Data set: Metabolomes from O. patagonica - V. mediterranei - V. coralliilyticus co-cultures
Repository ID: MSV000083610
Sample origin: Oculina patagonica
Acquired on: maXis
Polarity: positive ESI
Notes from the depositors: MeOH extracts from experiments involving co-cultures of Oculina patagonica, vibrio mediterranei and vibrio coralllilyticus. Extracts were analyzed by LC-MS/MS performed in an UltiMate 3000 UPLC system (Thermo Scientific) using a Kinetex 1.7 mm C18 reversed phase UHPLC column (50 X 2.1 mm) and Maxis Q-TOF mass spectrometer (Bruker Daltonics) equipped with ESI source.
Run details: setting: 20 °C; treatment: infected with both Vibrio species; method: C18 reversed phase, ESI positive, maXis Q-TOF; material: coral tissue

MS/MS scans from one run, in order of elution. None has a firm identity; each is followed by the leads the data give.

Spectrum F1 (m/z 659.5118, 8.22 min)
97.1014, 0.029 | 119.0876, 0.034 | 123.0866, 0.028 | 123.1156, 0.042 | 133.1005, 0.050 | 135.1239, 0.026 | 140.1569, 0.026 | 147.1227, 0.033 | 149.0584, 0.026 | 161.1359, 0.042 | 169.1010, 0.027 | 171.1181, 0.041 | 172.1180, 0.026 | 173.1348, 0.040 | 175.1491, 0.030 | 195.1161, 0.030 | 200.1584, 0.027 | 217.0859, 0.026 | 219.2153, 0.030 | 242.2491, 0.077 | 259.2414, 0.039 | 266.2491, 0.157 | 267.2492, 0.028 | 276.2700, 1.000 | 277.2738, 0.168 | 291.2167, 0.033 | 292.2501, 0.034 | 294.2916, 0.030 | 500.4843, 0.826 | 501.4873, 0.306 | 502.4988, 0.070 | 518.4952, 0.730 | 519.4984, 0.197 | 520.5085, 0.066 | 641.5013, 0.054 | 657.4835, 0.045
Likely the lipid PE-Cer 34:2;O2 (C36H71N2O6P, [M+H]+). (p = 0.75)

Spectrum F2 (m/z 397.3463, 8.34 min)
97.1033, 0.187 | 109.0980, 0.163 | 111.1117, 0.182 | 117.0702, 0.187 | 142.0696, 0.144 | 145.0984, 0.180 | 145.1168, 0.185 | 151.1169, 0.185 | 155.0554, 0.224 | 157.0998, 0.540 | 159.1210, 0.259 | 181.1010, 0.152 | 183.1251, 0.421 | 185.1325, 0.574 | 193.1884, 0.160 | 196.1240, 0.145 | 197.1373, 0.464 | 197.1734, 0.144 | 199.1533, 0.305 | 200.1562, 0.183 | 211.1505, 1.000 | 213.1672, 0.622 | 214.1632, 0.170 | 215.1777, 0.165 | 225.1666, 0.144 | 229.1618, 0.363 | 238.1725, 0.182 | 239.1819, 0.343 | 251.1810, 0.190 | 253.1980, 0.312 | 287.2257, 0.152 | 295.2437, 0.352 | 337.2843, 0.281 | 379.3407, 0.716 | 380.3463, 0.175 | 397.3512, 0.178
Ion formula probably C28H45O+. Some main peaks are unassigned, so the spectrum may be mixed.

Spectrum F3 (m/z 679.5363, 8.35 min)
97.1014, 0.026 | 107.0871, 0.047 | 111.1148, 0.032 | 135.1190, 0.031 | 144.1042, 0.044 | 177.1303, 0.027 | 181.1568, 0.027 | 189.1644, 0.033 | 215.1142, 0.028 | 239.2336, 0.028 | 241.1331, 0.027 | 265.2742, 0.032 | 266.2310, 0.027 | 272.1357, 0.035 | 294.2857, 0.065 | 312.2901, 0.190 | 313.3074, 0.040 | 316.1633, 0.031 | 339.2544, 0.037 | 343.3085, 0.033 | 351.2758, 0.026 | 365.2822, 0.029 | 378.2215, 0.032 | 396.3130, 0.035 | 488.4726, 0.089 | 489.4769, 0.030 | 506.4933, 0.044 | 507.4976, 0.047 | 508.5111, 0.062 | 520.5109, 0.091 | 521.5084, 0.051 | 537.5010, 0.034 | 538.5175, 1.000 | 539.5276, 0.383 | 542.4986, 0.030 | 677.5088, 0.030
Tentatively the lipid PE-Cer 34:0;O3 (C36H75N2O7P, [M+H]+). (p = 0.58)

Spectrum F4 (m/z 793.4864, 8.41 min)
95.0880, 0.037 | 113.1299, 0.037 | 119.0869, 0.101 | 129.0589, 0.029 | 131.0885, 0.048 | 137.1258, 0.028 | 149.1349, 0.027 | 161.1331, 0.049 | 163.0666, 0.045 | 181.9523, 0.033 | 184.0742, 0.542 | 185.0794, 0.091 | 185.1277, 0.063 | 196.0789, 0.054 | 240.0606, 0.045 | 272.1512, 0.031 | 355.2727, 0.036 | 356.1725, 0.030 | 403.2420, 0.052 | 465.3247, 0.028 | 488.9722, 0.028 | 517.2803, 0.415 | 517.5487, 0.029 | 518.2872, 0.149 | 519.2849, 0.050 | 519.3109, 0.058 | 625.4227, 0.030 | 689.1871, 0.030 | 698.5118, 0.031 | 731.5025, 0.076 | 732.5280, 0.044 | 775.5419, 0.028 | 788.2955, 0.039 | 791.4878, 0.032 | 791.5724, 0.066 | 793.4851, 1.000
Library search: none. No formula scored well. By mass alone: 161.1331 C12H17+, 119.0869 C9H11+.

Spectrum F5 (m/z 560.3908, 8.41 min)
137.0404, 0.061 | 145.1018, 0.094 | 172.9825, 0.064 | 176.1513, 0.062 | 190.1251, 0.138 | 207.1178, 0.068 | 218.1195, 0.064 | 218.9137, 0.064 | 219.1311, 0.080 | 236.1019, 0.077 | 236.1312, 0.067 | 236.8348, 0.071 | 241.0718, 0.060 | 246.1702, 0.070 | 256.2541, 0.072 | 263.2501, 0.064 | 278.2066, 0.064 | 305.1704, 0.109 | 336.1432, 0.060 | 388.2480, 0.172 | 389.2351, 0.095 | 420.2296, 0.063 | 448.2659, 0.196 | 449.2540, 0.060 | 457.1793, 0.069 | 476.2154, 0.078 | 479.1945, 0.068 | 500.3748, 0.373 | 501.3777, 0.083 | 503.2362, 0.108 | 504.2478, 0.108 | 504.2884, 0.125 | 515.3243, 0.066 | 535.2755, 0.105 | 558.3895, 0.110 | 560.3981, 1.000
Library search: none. No formula scored well. By mass alone: 145.1018 C11H13+.

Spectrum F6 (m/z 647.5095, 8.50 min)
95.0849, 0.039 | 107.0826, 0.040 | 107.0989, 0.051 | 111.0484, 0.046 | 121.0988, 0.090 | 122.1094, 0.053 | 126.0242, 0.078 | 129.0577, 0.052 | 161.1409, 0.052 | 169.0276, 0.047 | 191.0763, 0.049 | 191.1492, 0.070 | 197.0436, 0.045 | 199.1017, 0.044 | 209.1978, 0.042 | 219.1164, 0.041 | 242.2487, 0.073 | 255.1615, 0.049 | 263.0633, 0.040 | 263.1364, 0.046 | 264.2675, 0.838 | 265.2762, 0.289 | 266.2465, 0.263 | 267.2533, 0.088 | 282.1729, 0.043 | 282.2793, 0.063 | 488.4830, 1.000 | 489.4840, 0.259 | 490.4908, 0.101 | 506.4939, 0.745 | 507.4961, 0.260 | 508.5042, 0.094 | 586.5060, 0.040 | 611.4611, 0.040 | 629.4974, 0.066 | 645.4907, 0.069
Likely the lipid PE-Cer 33:1;O2 (C35H71N2O6P, [M+H]+). (p = 0.79)

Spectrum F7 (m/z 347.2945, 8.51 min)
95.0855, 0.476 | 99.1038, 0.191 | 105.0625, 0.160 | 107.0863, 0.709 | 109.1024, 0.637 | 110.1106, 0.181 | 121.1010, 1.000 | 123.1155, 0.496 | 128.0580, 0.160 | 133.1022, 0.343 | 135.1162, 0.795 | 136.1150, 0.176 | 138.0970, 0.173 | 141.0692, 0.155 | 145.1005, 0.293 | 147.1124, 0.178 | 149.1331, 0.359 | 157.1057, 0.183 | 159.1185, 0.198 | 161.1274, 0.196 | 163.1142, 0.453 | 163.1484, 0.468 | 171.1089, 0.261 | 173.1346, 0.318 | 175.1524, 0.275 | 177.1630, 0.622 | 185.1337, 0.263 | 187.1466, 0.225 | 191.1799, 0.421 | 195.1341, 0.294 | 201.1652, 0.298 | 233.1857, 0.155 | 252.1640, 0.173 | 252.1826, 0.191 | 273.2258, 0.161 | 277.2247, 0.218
Ion formula probably C23H39O2+. (p = 0.68)

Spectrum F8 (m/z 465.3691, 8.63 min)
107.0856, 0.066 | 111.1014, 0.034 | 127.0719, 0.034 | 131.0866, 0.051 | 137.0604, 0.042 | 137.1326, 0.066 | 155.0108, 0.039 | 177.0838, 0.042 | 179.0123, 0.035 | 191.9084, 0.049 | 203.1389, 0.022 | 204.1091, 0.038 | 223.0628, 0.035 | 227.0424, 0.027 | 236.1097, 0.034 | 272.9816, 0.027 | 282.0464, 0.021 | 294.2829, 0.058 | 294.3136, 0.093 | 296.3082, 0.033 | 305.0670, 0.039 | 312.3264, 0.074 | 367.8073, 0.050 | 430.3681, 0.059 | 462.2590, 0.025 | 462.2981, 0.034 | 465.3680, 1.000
Ion formula C30H50NaO2+; adduct and structure open. Another ion of the same compound would help confirm this.

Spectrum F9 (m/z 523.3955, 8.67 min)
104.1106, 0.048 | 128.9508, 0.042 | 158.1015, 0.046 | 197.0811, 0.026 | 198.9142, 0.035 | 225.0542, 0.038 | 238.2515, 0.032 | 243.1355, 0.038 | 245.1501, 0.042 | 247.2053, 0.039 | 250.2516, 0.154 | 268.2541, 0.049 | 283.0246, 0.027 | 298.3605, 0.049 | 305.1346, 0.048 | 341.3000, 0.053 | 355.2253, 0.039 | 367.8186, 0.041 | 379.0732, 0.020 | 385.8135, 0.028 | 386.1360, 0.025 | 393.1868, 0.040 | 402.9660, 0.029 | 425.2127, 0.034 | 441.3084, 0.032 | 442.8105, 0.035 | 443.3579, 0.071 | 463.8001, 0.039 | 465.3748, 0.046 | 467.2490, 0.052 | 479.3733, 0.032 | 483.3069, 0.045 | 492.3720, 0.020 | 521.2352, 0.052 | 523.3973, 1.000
Reads as siloxane background ion. This scan alone may not settle the call. (p = 0.93)

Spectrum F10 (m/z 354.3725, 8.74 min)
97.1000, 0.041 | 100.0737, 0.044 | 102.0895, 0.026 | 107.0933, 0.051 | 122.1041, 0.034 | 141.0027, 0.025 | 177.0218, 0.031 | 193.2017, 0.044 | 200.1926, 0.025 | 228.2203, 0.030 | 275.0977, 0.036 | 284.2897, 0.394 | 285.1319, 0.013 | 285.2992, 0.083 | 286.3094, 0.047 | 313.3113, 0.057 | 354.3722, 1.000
Peaks explained: 286.3094 C18H40NO+, 97.1000 C7H13+. Ion formula probably C23H48NO+.

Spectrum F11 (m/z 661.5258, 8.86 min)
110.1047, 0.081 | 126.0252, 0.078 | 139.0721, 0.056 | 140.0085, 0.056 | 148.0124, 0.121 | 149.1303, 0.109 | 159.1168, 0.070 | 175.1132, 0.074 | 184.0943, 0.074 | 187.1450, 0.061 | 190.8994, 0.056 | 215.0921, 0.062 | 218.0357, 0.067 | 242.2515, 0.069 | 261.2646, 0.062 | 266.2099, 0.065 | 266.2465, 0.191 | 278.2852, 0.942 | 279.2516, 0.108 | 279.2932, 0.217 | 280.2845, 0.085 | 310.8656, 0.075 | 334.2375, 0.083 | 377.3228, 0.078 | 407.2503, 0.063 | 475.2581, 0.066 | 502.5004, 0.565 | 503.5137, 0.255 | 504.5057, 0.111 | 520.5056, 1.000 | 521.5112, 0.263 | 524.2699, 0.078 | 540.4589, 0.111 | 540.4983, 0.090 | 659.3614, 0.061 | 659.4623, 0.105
Likely formula C36H73N2O6P ([M+H]+, ion C36H74N2O6P+). Class: Organic phosphoric acids and derivatives. (p = 0.81)

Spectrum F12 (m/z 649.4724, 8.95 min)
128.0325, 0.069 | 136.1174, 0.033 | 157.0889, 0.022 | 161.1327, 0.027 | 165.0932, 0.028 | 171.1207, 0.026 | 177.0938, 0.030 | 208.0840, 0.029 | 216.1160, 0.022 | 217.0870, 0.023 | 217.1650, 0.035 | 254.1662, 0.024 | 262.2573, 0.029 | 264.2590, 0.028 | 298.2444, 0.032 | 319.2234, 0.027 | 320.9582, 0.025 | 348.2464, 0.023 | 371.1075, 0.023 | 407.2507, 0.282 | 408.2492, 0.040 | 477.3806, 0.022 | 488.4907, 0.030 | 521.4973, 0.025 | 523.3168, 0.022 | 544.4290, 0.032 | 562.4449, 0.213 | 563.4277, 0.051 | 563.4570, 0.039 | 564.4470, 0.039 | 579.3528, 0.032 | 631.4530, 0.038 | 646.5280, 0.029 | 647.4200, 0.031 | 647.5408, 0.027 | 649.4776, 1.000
Ion formula probably C35H66N2NaO7+. This spectrum alone may not be enough to confirm it. (p = 0.65).
Chance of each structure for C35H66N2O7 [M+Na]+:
CCCCCCCCCCCCCCC(=O)OC(CCCCCCC)CCCCCCC(=O)NCC(=O)NC(CO)C(=O)O: 0.07
CC(C)CCCCCCCCCCCC(=O)OC(CCCCCCCCCC(C)C)CC(=O)NCC(=O)NC(CO)C(=O)O (in silico): 0.07
NAGlySer 14:0/16:0, CCCCCCCCCCCCCC(=O)OC(CCCCCCCC)CCCCCCC(=O)NCC(=O)NC(CO)C(=O)O: 0.03
other: 0.83

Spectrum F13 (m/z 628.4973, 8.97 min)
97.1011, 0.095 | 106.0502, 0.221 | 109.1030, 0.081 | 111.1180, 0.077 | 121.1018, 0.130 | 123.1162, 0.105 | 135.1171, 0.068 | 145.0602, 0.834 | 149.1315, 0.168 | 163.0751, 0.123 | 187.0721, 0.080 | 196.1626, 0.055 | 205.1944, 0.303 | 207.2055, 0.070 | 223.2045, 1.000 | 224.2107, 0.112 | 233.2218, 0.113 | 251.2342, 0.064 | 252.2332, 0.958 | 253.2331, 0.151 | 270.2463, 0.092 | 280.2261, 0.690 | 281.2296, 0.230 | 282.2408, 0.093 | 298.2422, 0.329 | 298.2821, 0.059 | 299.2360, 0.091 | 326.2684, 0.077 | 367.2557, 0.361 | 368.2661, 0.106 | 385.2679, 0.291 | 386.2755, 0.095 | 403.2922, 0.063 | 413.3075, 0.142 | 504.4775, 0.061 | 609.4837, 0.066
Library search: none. No formula scored well. By mass alone: 145.0602 C5H9N2O3+, 135.1171 C10H15+, 121.1018 C9H13+, 111.1180 C8H15+, 106.0502 C3H8NO3+, 97.1011 C7H13+.

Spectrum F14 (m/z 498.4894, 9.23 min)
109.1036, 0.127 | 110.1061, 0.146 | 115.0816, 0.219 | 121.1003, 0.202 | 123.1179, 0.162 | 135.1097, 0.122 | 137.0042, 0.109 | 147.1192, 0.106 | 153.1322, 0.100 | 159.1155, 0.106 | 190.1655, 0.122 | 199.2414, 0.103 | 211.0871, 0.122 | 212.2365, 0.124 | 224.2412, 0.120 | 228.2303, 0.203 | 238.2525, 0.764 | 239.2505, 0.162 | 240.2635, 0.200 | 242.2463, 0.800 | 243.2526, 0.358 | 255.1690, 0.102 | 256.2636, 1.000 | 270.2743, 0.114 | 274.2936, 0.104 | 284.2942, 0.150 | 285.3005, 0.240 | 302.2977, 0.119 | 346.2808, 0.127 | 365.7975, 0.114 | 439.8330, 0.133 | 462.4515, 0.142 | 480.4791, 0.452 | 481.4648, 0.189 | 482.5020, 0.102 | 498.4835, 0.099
Tentatively the lipid Cer 31:0;O2 (C31H63NO3, [M+H]+). (p = 0.67)

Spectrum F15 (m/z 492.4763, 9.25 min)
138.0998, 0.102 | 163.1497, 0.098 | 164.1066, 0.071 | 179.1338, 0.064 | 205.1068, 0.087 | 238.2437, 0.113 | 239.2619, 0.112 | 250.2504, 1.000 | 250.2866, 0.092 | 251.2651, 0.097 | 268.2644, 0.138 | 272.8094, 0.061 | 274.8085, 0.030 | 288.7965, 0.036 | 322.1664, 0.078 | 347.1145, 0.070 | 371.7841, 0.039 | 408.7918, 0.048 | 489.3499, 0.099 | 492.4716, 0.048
Ion formula probably C32H62NO2+. Some main peaks are unassigned, so the spectrum may be mixed.

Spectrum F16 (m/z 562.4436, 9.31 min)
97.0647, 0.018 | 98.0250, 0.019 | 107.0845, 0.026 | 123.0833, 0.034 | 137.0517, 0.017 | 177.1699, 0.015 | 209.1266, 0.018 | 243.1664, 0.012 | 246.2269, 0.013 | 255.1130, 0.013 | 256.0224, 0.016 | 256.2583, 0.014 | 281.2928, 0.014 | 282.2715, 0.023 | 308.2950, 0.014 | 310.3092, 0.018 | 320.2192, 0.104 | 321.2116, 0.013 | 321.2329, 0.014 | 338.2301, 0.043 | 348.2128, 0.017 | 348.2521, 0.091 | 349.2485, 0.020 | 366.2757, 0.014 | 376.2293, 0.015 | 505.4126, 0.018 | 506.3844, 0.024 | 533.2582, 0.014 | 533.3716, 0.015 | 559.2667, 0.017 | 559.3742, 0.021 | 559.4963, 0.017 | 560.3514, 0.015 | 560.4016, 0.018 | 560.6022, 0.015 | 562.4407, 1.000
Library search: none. No formula scored well. Mass differences fit C4H8 to 506.3844. By mass alone: 98.0250 C4H4NO2+.
